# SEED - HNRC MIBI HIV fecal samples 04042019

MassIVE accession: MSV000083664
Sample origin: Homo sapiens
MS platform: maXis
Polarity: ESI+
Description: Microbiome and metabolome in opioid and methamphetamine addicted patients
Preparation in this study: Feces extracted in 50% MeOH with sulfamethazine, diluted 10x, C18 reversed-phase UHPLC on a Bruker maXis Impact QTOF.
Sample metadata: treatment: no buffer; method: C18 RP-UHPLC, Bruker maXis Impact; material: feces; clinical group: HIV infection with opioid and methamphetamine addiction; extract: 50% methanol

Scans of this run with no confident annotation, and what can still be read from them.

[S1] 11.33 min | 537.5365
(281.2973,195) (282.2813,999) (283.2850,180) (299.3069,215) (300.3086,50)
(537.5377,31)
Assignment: Tentatively N-[2-(hexadecanoylamino)ethyl]hexadecanamide, CCCCCCCCCCCCCCCC(=O)NCCNC(=O)CCCCCCCCCCCCCCC or a related isomer (C34H68N2O2, [M+H]+).
Structure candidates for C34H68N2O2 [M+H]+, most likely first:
  N-[2-(hexadecanoylamino)ethyl]hexadecanamide, CCCCCCCCCCCCCCCC(=O)NCCNC(=O)CCCCCCCCCCCCCCC, p=0.68
  not listed, p=0.32
Peak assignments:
  m/z 537.5377 C34H69N2O2+ precursor
  m/z 299.3069 C18H39N2O+
  m/z 282.2813 C18H36NO+
  m/z 281.2973 C18H37N2+

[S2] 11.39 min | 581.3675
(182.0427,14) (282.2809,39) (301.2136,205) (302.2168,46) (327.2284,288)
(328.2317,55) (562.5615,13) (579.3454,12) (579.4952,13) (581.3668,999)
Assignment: Ion formula C30H54NaO9+; adduct and structure open. This ion alone may not settle the call.

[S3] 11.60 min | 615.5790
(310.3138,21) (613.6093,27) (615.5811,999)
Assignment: Ion formula C38H76N2NaO2+; adduct and structure open. This ion alone may not settle the call.

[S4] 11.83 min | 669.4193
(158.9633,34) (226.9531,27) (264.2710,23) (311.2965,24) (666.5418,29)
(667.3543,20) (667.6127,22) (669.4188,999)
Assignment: Ion formula probably C34H62NaO11+. This ion alone may not settle the call.

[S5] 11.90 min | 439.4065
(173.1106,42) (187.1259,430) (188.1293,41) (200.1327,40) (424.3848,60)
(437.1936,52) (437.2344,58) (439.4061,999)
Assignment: Ion formula probably C30H51N2+.
Structure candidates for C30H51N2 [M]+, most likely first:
  1-octadecyl-3-(2,4,6-trimethylphenyl)imidazol-1-ium, CCCCCCCCCCCCCCCCCC[n+]1ccn(-c2c(C)cc(C)cc2C)c1, p=0.11
  1-octadecyl-3-phenyl-2-propan-2-ylimidazol-1-ium, CCCCCCCCCCCCCCCCCC[n+]1ccn(-c2ccccc2)c1C(C)C, p=0.04
  not listed, p=0.85
Peak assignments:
  m/z 439.4061 C30H51N2+ precursor
  m/z 187.1259 C12H15N2+

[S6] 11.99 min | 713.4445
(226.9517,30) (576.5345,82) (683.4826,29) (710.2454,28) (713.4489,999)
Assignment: Ion formula probably C36H66NaO12+. This ion alone may not settle the call.

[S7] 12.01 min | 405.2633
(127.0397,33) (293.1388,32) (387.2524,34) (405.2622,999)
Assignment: Likely formula C22H38O5 ([M+Na]+, ion C22H38NaO5+).
Structure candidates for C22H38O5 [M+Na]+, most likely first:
  15(R)-15-methyl Prostaglandin F2-alpha methyl ester, CCCCCC(C)(O)C=CC1C(O)CC(O)C1CC=CCCCC(=O)OC, p=0.32
  not listed, p=0.68
Peak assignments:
  m/z 405.2622 C22H38NaO5+ precursor
  m/z 387.2524 C22H36NaO4+ (loss of H2O)
  m/z 293.1388 C14H22NaO5+ (loss of C8H16)
  m/z 127.0397 C6H7O3+

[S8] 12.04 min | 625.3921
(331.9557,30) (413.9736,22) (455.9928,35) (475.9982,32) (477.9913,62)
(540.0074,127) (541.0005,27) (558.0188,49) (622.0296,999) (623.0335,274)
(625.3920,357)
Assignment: Ion formula C32H58NaO10+; adduct and structure open. This ion alone may not settle the call. Much of the strong signal is not assigned to this ion.

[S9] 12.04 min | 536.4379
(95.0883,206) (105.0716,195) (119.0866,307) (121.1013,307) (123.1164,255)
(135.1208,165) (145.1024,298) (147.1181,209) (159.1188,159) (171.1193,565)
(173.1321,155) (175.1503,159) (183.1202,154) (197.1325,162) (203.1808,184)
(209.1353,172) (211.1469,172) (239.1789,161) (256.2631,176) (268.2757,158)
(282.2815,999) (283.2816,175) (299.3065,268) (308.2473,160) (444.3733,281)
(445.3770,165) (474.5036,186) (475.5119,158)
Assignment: Precursor loses C3H9NO2 to 445.3770. Low-mass fragments fit 171.1193 C13H15+, 159.1188 C12H15+, 147.1181 C11H15+, 145.1024 C11H13+, 119.0866 C9H11+, 105.0716 C8H9+. No confident formula. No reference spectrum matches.

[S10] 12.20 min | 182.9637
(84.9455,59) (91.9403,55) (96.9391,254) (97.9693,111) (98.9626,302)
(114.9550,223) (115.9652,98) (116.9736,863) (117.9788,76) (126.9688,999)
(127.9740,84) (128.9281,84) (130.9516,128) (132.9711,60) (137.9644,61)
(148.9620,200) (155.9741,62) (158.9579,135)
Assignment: Reads as inorganic or metal-containing ion.

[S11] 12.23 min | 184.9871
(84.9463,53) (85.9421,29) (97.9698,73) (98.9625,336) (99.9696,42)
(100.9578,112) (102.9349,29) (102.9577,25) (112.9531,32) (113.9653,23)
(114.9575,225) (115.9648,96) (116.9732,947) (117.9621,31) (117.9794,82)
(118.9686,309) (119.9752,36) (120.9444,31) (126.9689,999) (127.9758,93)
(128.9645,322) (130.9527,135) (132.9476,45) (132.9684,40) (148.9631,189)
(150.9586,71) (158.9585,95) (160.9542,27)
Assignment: Reads as inorganic or metal-containing ion.

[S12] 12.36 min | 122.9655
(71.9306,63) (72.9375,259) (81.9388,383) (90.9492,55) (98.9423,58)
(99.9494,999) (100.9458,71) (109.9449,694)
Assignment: Reads as inorganic or metal-containing ion.

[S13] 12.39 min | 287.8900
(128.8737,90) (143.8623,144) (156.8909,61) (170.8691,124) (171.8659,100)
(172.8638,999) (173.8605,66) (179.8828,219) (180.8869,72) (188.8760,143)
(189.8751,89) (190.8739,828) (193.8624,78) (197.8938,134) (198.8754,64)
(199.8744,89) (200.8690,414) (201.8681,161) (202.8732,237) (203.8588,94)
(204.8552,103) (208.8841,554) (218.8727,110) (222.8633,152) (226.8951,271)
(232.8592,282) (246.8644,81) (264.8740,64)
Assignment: Reads as inorganic or metal-containing ion.

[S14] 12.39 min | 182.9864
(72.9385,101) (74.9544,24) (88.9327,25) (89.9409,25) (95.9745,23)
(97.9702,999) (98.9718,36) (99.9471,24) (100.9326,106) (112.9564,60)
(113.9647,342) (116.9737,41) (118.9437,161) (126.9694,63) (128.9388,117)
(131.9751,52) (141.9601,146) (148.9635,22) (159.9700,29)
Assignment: Reads as inorganic or metal-containing ion.
